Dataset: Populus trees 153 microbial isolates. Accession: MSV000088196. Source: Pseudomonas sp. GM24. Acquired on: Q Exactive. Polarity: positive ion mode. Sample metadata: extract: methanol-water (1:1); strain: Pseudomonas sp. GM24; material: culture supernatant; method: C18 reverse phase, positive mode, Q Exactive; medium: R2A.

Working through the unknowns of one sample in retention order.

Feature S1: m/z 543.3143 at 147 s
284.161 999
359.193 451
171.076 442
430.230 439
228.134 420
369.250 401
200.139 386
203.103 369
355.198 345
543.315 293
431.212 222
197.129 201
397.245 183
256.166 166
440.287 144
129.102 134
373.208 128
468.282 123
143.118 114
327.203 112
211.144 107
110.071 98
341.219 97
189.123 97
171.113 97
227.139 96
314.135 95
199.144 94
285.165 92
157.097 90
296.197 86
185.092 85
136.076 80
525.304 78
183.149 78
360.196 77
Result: C24H43N6O8+; most likely C24H42N6O8 as [M+H]+. No structure assigned.
Peaks:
543.315 = precursor
525.304 = C24H41N6O7+
468.282 = C22H38N5O6+
440.287 = C21H38N5O5+
430.230 = C18H32N5O7+
397.245 = C19H33N4O5+
373.208 = C16H29N4O6+
359.193 = C15H27N4O6+
355.198 = C16H27N4O5+
341.219 = C16H29N4O4+
314.135 = C13H20N3O6+
296.197 = C15H26N3O3+
284.161 = C13H22N3O4+
256.166 = C12H22N3O3+
228.134 = C10H18N3O3+
227.139 = C11H19N2O3+
211.144 = C11H19N2O2+
203.103 = C8H15N2O4+
200.139 = C9H18N3O2+
199.144 = C10H19N2O2+
197.129 = C10H17N2O2+
189.123 = C8H17N2O3+
185.092 = C8H13N2O3+
183.149 = C10H19N2O+
171.113 = C8H15N2O2+
171.076 = C7H11N2O3+
157.097 = C7H13N2O2+
143.118 = C7H15N2O+
136.076 = C8H10NO+
110.071 = C5H8N3+

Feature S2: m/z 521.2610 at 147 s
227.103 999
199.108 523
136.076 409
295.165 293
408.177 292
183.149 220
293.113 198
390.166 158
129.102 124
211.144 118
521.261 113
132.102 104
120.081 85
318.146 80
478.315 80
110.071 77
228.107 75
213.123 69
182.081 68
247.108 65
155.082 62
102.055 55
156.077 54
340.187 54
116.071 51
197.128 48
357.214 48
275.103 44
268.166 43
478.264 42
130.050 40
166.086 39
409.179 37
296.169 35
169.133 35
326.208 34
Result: Tentative composition C25H37N4O8+. A better scan would help confirm this.
Peaks:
521.261 = precursor
408.177 = C19H26N3O7+
390.166 = C19H24N3O6+
357.214 = C16H29N4O5+
340.187 = C16H26N3O5+
318.146 = C16H20N3O4+
295.165 = C15H23N2O4+
293.113 = C14H17N2O5+
275.103 = C14H15N2O4+
268.166 = C13H22N3O3+
247.108 = C13H15N2O3+
227.103 = C10H15N2O4+
213.123 = C10H17N2O3+
211.144 = C11H19N2O2+
199.108 = C9H15N2O3+
197.128 = C10H17N2O2+
183.149 = C10H19N2O+
182.081 = C9H12NO3+
156.077 = C6H10N3O2+
155.082 = C7H11N2O2+
136.076 = C8H10NO+
132.102 = C6H14NO2+
130.050 = C5H8NO3+
120.081 = C8H10N+
116.071 = C5H10NO2+
110.071 = C5H8N3+
102.055 = C4H8NO2+

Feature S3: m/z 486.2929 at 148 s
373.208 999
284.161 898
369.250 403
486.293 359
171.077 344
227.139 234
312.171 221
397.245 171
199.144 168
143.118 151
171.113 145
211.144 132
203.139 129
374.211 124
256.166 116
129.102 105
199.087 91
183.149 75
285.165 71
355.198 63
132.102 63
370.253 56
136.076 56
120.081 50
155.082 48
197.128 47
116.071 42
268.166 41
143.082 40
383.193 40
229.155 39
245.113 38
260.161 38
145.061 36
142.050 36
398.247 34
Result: C22H40N5O7+; most likely C22H39N5O7 as [M+H]+. No structure assigned.
Peaks:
486.293 = precursor
397.245 = C19H33N4O5+
383.193 = C17H27N4O6+
373.208 = C16H29N4O6+
369.250 = C18H33N4O4+
355.198 = C16H27N4O5+
284.161 = C13H22N3O4+
268.166 = C13H22N3O3+
256.166 = C12H22N3O3+
227.139 = C11H19N2O3+
211.144 = C11H19N2O2+
203.139 = C9H19N2O3+
199.144 = C10H19N2O2+
199.087 = C12H11N2O+
197.128 = C10H17N2O2+
183.149 = C10H19N2O+
171.113 = C8H15N2O2+
171.077 = C7H11N2O3+
155.082 = C7H11N2O2+
143.118 = C7H15N2O+
143.082 = C6H11N2O2+
136.076 = C8H10NO+
132.102 = C6H14NO2+
120.081 = C8H10N+
116.071 = C5H10NO2+

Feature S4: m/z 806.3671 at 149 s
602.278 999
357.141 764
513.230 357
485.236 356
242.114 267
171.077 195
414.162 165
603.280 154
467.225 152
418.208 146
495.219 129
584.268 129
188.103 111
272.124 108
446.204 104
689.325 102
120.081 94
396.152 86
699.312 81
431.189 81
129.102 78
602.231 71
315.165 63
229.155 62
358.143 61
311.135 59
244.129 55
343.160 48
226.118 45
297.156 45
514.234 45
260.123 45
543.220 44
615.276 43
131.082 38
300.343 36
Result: By mass alone: 171.077 C7H11N2O3+, 120.081 C8H10N+. No confident formula. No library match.

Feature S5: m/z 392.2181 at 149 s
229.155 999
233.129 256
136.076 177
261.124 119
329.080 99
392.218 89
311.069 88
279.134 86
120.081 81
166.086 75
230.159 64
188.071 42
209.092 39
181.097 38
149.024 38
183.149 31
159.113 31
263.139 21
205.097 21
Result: Tentatively Tyr-Pro-Ile, CCC(C)C(NC(=O)C1CCCN1C(=O)C(N)Cc1ccc(O)cc1)C(=O)O or a related isomer (C20H29N3O5, [M+H]+).
Peaks:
392.218 = precursor
279.134 = C14H19N2O4+
261.124 = C14H17N2O3+
233.129 = C13H17N2O2+
229.155 = C11H21N2O3+
188.071 = C11H10NO2+
166.086 = C9H12NO2+
136.076 = C8H10NO+
120.081 = C8H10N+

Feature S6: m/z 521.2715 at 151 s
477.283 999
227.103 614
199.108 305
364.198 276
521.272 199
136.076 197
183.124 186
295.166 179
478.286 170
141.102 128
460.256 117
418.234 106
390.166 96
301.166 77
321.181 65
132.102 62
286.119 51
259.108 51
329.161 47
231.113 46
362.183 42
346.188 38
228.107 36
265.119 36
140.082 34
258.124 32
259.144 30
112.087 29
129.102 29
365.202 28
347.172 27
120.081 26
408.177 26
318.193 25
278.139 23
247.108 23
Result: Tentative composition C24H37N6O7+.
Peaks:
521.272 = precursor
477.283 = C23H37N6O5+
460.256 = C23H34N5O5+
418.234 = C22H32N3O5+
390.166 = C19H24N3O6+
364.198 = C17H26N5O4+
362.183 = C17H24N5O4+
321.181 = C17H25N2O4+
301.166 = C16H21N4O2+
286.119 = C15H16N3O3+
259.108 = C14H15N2O3+
231.113 = C13H15N2O2+
227.103 = C10H15N2O4+
199.108 = C9H15N2O3+
183.124 = C8H15N4O+
141.102 = C7H13N2O+
136.076 = C8H10NO+
132.102 = C6H14NO2+

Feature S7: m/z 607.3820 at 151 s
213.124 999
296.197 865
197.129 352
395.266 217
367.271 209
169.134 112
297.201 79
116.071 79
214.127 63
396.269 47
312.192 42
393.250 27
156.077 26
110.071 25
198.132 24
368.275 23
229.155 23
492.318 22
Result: Tentatively CC(C)C(NC(=O)C1CCCN1)C(=O)NC(C(=O)NC(C(=O)N1CCCC1C(=O)N1CCCC1C(=O)O)C(C)C)C(C)C or a related isomer (C30H50N6O7, [M+H]+). Likely class: Polypeptides.
Peaks:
395.266 = C20H35N4O4+
312.192 = C15H26N3O4+
296.197 = C15H26N3O3+
213.124 = C10H17N2O3+
197.129 = C10H17N2O2+
169.134 = C9H17N2O+
116.071 = C5H10NO2+
Candidates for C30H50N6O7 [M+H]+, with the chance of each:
CC(C)C(NC(=O)C1CCCN1)C(=O)NC(C(=O)NC(C(=O)N1CCCC1C(=O)N1CCCC1C(=O)O)C(C)C)C(C)C, p=0.65
CC(C)C(N)C(=O)N1CCCC1C(=O)NC(C(=O)NC(C(=O)N1CCCC1C(=O)N1CCCC1C(=O)O)C(C)C)C(C)C (in silico), p=0.04
other, p=0.31

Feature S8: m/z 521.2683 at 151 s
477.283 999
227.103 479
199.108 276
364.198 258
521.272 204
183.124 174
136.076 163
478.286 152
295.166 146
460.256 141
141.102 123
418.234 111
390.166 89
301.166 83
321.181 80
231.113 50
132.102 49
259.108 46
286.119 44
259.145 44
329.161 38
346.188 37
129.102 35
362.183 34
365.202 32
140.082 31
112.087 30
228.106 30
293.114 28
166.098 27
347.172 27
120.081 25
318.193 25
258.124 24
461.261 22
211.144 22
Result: By mass alone: 141.102 C7H13N2O+, 136.076 C8H10NO+. Often a marker: 136.076 (tyrosine immonium); isomers are possible. No confident formula. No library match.
